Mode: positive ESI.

{"spectrum": "F1", "precursor_mz": 243.1568, "peak_list": [[225.1463,165,"C13H21O3+"],[209.1528,999],[207.1367,269,"C13H19O2+"],[191.1429,898],[182.1227,180],[173.1319,611],[171.1007,180,"C9H15O3+"],[163.1473,211,"C12H19+"],[140.1134,185],[139.1121,391,"C9H15O+"],[133.1008,431,"C10H13+"],[131.0849,159,"C10H11+"],[125.0945,188,"C8H13O+"],[123.1163,284,"C9H15+"],[109.0652,290,"C7H9O+"],[107.0849,290,"C8H11+"],[105.0697,235,"C8H9+"],[99.0427,180,"C5H7O2+"]]}
Result: Ion formula probably C13H23O4+. Retention time: 3.6 min.

{"spectrum": "F2", "precursor_mz": 283.1671, "peak_list": [[265.1384,139],[249.1494,120],[247.2559,112],[247.1309,221],[245.1534,108,"C16H21O2+"],[193.1164,135],[191.0926,101],[190.1272,108],[189.1284,318,"C13H17O+"],[183.0980,101],[179.1088,101],[175.1110,108,"C12H15O+"],[147.0791,143,"C10H11O+"],[137.1287,139],[119.0460,108],[111.0798,101,"C7H11O+"],[107.0487,999,"C7H7O+"],[99.0769,97]]}
Result: Ion formula probably C19H23O2+. A better scan would help confirm this. Retention time: 3.6 min.

{"spectrum": "F3", "precursor_mz": 657.2493, "peak_list": [[345.1031,45],[344.1012,62],[343.1014,337,"C15H19O9+"],[339.1595,71],[321.1473,68,"C21H21O3+"],[315.1552,41,"C19H23O4+"],[301.0947,42],[265.0693,40],[235.0938,39],[199.0571,79,"C9H11O5+"],[182.0517,113],[181.0484,999,"C9H9O4+"],[173.0571,54,"C11H9O2+"],[165.0918,46,"C10H13O2+"],[137.0609,43],[133.0636,44,"C9H9O+"],[119.0482,45,"C8H7O+"],[107.0476,71,"C7H7O+"]]}
Result: Ion C34H41O13+, likely [M+H]+ of C34H40O13; structure open. Retention time: 3.7 min.
Ranked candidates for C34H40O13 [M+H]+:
0.12 COc1cc(C(=O)OCC2OC(OC(CCc3ccc(O)cc3)CC(=O)CCc3ccc(O)cc3)C(O)C(O)C2O)cc(OC)c1O (in silico)
0.88 other

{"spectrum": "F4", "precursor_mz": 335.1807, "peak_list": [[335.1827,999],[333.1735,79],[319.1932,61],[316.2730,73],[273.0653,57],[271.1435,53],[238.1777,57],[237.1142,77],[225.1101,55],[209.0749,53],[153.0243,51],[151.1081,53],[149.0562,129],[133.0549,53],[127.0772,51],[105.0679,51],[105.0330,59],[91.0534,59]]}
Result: Ion formula probably C17H28NaO5+. Another ion of the same compound would help confirm this. Retention time: 3.8 min.

{"spectrum": "F5", "precursor_mz": 295.1884, "peak_list": [[295.1900,290,"precursor"],[293.1722,294],[277.1795,196,"C17H25O3+"],[277.1379,104],[275.1622,114],[259.2032,118],[239.1760,160],[237.2163,95],[210.1199,118],[209.1172,999,"C12H17O3+"],[191.1034,166,"C12H15O2+"],[183.1167,134,"C14H15+"],[181.1198,166,"C11H17O2+"],[156.1090,147],[155.1066,137,"C9H15O2+"],[125.0585,131,"C7H9O2+"],[113.0602,150,"C6H9O2+"],[97.0641,124,"C6H9O+"]]}
Result: Ion formula probably C17H27O4+. A better scan would help confirm this. Retention time: 3.8 min.

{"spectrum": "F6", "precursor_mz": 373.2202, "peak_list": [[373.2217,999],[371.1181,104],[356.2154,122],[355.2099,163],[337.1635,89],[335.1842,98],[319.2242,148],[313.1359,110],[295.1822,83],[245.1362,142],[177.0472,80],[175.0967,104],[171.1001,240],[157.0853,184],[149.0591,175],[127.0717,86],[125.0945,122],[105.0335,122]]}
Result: Ion formula C19H33O7+; adduct and structure open. Another ion of the same compound would help confirm this. Retention time: 3.9 min.

{"spectrum": "F7", "precursor_mz": 391.2301, "peak_list": [[389.1965,164],[375.2119,93],[374.2298,187],[373.2198,999,"C19H33O7+"],[356.2150,102],[355.2086,218,"C19H31O6+"],[279.1103,76],[277.1805,108,"C17H25O3+"],[261.1057,110],[247.1385,110],[245.1365,487,"C12H21O5+"],[231.1223,173,"C11H19O5+"],[227.1254,141,"C12H19O4+"],[217.1435,291,"C11H21O4+"],[213.1086,116,"C11H17O4+"],[205.1321,79],[189.1150,122],[129.0924,170]]}
Result: Ion formula probably C19H35O8+. Retention time: 3.9 min.

{"spectrum": "F8", "precursor_mz": 377.2513, "peak_list": [[375.2261,32],[361.2452,81],[360.2447,172],[359.2413,999,"C19H35O6+"],[343.2382,32],[343.1981,32],[325.1671,34],[285.2077,42,"C16H29O4+"],[267.1941,107,"C16H27O3+"],[218.1478,46],[217.1425,567,"C11H21O4+"],[199.1293,45],[149.0605,73,"C9H9O2+"],[143.1068,170,"C8H15O2+"],[141.0903,37],[125.0959,191,"C8H13O+"],[107.0839,77,"C8H11+"],[97.0992,44,"C7H13+"]]}
Result: Ion formula probably C19H37O7+. Retention time: 3.9 min.

{"spectrum": "F9", "precursor_mz": 359.2412, "peak_list": [[359.2422,173,"precursor"],[307.2247,47],[286.1261,46],[263.1630,41,"C16H23O3+"],[233.1907,43,"C16H25O+"],[217.1360,54],[209.1095,40],[183.0993,40],[179.1115,38],[165.0800,44],[164.0772,136],[163.0743,999,"C10H11O2+"],[155.1071,41,"C9H15O2+"],[125.1016,67],[106.0341,44],[105.0656,38],[105.0327,454,"C7H5O+"],[91.0529,55,"C7H7+"]]}
Result: Ion formula probably C19H35O6+. Retention time: 3.9 min.

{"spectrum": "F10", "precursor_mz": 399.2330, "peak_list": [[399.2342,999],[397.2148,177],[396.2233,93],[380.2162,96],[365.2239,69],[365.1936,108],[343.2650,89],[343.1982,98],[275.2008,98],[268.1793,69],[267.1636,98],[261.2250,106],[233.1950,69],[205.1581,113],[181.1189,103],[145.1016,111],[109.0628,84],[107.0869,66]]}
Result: Ion formula C19H36NaO7+; adduct and structure open. Another ion of the same compound would help confirm this. Retention time: 3.9 min.

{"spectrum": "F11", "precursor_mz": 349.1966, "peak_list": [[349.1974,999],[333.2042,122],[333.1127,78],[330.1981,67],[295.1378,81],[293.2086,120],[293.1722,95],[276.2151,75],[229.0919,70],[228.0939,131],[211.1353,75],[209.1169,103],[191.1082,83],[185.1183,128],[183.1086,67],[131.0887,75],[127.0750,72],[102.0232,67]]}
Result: Ion formula probably C18H30NaO5+. Another ion of the same compound would help confirm this. Retention time: 4.0 min.

{"spectrum": "F12", "precursor_mz": 433.2055, "peak_list": [[433.2071,999,"precursor"],[390.1812,11],[389.1795,67,"C18H29O9+"],[345.1565,7,"C16H25O8+"],[261.1345,13,"C12H21O6+"],[217.1066,43,"C10H17O5+"],[173.0810,15,"C8H13O4+"],[156.0728,12],[155.0696,123,"C8H11O3+"],[127.0742,19,"C7H11O2+"],[113.0587,19,"C6H9O2+"],[111.0437,53,"C6H7O2+"],[101.0600,5,"C5H9O2+"],[99.0435,14,"C5H7O2+"]]}
Result: [M+H]+ of C20H32O10; best candidate, uncertain: 1,4,7,14,17,20-hexaoxacyclohexacosane-8,13,21,26-tetrone, O=C1CCCCC(=O)OCCOCCOC(=O)CCCCC(=O)OCCOCCO1. Class: Carboxylic acids and derivatives. Retention time: 4.0 min.
Ranked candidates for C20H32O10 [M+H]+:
0.65 1,4,7,14,17,20-hexaoxacyclohexacosane-8,13,21,26-tetrone, O=C1CCCCC(=O)OCCOCCOC(=O)CCCCC(=O)OCCOCCO1
0.35 other

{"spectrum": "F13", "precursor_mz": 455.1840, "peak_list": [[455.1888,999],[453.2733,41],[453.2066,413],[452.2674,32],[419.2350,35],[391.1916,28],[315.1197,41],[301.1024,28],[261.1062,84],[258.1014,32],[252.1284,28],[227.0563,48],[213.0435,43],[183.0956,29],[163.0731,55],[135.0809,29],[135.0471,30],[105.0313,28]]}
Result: Ion formula probably C20H32NaO10+. Another ion of the same compound would help confirm this. Retention time: 4.1 min.

{"spectrum": "F14", "precursor_mz": 436.2522, "peak_list": [[433.2108,141],[403.2266,76],[402.2169,221],[401.2161,999,"C20H33O8+"],[384.2096,68],[383.2063,243,"C20H31O7+"],[245.1371,458,"C12H21O5+"],[232.1236,55],[231.1218,285,"C11H19O5+"],[229.1041,52,"C11H17O5+"],[227.1272,489,"C12H19O4+"],[213.1119,305,"C11H17O4+"],[189.1107,60,"C9H17O4+"],[164.9983,58],[157.0875,77],[155.0702,57,"C8H11O3+"],[105.0333,51,"C7H5O+"],[95.0849,73,"C7H11+"]]}
Result: Ion formula probably C20H38NO9+. Retention time: 4.1 min.

{"spectrum": "F15", "precursor_mz": 422.2722, "peak_list": [[420.2408,227],[401.2177,179],[388.2413,223],[387.2362,999,"C21H33F2O4+"],[370.2279,165],[369.2230,240,"C21H31F2O3+"],[261.1079,539],[258.1058,151],[246.1403,216],[245.1373,532,"C12H21O5+"],[228.1288,151],[227.1267,340],[218.1501,134],[217.1417,704,"C11H21O4+"],[213.1091,151],[189.1090,120],[171.0996,127,"C9H15O3+"],[107.0841,137,"C8H11+"]]}
Result: Ion formula probably C21H38F2NO5+. Retention time: 4.1 min.
Ranked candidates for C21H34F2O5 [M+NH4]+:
0.47 cobiprostone, CCC(C)CC(F)(F)C1(O)CCC2C(CC(=O)C2CCCCCCC(=O)O)O1
0.53 other

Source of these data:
Source: Homo sapiens
Mass spectrometer: maXis
Material: skin swab
Project: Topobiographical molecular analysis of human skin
